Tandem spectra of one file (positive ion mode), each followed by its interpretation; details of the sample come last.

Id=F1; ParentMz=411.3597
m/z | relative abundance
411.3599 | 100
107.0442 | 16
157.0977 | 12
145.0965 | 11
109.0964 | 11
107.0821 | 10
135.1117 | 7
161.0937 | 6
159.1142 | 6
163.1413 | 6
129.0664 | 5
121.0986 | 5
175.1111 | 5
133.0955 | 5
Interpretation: Ion formula probably C29H47O+. Elutes at 705 s.

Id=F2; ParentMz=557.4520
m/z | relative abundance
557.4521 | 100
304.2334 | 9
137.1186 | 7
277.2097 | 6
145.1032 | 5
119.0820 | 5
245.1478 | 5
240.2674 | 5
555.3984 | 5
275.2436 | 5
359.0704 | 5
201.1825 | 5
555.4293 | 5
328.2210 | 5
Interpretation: Ion formula probably C34H62NaO4+. Another ion of the same compound would help confirm this. Elutes at 705 s.

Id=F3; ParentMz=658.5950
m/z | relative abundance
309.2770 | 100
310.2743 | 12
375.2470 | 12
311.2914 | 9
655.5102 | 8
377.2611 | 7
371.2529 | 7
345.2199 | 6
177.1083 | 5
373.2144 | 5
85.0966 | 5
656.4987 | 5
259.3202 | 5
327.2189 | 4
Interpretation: Candidate ion formulas, none certain: C39H80NO6+ 0.30. Elutes at 708 s.

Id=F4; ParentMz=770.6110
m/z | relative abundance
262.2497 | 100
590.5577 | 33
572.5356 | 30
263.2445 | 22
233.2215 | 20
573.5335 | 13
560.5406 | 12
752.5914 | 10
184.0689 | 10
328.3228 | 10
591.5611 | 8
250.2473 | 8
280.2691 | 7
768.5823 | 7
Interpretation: Ion formula probably C44H84NO9+. Some main peaks are unassigned, so the spectrum may be mixed. Elutes at 708 s.

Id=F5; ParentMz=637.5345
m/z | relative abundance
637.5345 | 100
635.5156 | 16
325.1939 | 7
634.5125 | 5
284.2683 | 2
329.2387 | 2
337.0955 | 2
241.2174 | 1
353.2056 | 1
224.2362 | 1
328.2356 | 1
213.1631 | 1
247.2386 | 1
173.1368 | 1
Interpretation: Ion formula probably C39H73O6+. A better scan would help confirm this. Elutes at 711 s.

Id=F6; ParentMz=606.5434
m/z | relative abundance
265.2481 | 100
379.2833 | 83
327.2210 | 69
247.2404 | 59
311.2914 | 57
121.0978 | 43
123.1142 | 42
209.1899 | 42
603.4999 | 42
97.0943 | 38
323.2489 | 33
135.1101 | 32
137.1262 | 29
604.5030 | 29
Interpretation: Ion formula probably C38H72NO4+. Elutes at 711 s.

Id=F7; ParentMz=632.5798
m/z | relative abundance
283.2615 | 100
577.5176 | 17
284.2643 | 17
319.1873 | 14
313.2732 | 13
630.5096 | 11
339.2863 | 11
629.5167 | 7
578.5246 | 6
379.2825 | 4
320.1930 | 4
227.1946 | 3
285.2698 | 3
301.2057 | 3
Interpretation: [M+NH4]+ of C37H74O6; a weak lead is CCCCCCCCCCCCCCCC(=O)OCCOCCOCCOCCOCCCCCCCCCCCCC or something close to it. Class: Fatty Acyls. Elutes at 714 s.
Assigned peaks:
- m/z 283.2615 C18H35O2+
- m/z 313.2732 C19H37O3+
Chance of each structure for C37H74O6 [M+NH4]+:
- CCCCCCCCCCCCCCCC(=O)OCCOCCOCCOCCOCCCCCCCCCCCCC: 0.39
- other: 0.61

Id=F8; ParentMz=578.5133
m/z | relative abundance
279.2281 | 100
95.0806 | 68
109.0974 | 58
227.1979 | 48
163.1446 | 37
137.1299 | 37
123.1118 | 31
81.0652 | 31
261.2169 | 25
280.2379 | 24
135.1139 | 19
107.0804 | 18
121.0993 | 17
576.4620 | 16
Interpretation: Ion formula probably C36H68NO4+. Some main peaks are unassigned, so the spectrum may be mixed. Elutes at 716 s.

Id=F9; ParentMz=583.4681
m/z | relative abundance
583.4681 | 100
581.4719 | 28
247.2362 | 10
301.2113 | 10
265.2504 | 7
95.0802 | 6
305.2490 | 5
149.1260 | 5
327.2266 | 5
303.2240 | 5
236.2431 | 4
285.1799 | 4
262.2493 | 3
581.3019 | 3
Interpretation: Ion formula probably C36H64NaO4+. Another ion of the same compound would help confirm this. Elutes at 724 s.

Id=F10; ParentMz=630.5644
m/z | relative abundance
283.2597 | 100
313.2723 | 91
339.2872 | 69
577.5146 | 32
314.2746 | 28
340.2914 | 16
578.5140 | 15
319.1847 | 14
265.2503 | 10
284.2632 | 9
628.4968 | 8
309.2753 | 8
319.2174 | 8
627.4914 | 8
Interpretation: The ion is C37H76NO6+. Class: Glycerolipids. Elutes at 724 s.
Assigned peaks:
- m/z 313.2723 C19H37O3+
- m/z 339.2872 C21H39O3+
- m/z 577.5146 C37H69O4+
- m/z 578.5140 C36H68NO4+

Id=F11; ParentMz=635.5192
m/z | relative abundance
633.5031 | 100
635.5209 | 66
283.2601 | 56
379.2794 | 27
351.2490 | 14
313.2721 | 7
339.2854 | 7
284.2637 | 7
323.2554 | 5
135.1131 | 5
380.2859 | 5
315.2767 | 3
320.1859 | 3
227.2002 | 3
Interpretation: Ion formula probably C39H71O6+. A better scan would help confirm this. Elutes at 727 s.

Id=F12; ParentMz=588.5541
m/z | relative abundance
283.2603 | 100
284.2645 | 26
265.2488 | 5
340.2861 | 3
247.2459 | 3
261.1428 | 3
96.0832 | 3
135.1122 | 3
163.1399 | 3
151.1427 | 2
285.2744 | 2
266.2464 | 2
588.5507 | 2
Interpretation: Ion formula probably C35H74NO5+. A better scan would help confirm this. Some main peaks are unassigned, so the spectrum may be mixed. Elutes at 727 s.

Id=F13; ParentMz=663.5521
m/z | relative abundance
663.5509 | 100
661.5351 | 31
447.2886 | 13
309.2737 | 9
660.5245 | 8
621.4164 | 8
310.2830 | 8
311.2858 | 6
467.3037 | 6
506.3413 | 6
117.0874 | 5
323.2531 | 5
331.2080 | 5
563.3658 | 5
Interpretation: Ion formula probably C41H75O6+. A better scan would help confirm this. Elutes at 728 s.

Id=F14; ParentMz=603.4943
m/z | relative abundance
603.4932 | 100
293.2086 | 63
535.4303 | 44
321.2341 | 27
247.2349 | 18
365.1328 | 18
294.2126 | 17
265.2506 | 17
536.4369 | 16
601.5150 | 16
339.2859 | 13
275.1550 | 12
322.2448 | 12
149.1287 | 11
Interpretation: Ion formula probably C36H68NaO5+. Elutes at 732 s.
Assigned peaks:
- m/z 293.2086 C16H30NaO3+
- m/z 339.2859 C19H40NaO3+
- m/z 535.4303 C31H60NaO5+
- m/z 603.4932 C36H68NaO5+ (precursor)

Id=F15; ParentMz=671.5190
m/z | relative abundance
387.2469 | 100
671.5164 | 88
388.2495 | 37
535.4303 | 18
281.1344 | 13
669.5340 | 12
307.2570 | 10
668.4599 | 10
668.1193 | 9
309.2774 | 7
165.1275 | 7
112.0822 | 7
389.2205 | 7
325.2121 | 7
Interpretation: By mass alone: 165.1275 C11H17O+. Elutes at 733 s.

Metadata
Source: Homo sapiens
MS platform: maXis
Study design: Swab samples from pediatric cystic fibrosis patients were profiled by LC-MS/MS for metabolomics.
Method: maXis LC-MS/MS
Clinical group: pediatric cystic fibrosis
Dataset: Pediatric CF samples
